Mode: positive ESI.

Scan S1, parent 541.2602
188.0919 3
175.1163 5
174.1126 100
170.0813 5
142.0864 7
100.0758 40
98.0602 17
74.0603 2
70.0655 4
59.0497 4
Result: Candidate ion formulas, none certain: C22H41N2O13+ (93% of fragment height). Under C22H41N2O13+: peaks explained: 174.1126 C8H16NO3+, 170.0813 C8H12NO3+, 142.0864 C7H12NO2+, 100.0758 C5H10NO+, 98.0602 C5H8NO+, 59.0497 C3H7O+. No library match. Retention 21 s.

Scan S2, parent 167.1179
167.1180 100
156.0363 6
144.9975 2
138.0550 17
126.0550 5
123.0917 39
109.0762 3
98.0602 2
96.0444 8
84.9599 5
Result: The ion is C9H15N2O+. This scan alone may not settle the call. (p = 0.97). Retention 21 s.
Peak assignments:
  167.1180 C9H15N2O+ precursor
  123.0917 C7H11N2+ (C2H4O lost)
  109.0762 C6H9N2+ (C3H6O lost)
  98.0602 C5H8NO+ (C4H7N lost)
  96.0444 C5H6NO+ (C4H9N lost)

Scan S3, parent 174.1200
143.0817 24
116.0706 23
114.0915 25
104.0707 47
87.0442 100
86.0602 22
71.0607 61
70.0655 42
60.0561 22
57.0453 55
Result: Formula: undetermined. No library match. Retention 22 s.

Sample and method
Source: Rattus norvegicus
Instrument: Q Exactive
Preparation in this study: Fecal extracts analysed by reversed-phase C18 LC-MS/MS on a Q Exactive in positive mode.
Material: feces
Treatment: prebiotic diet
Setting: normal light-dark cycle
Project: ONR Primary - Rat - fecal
Accession: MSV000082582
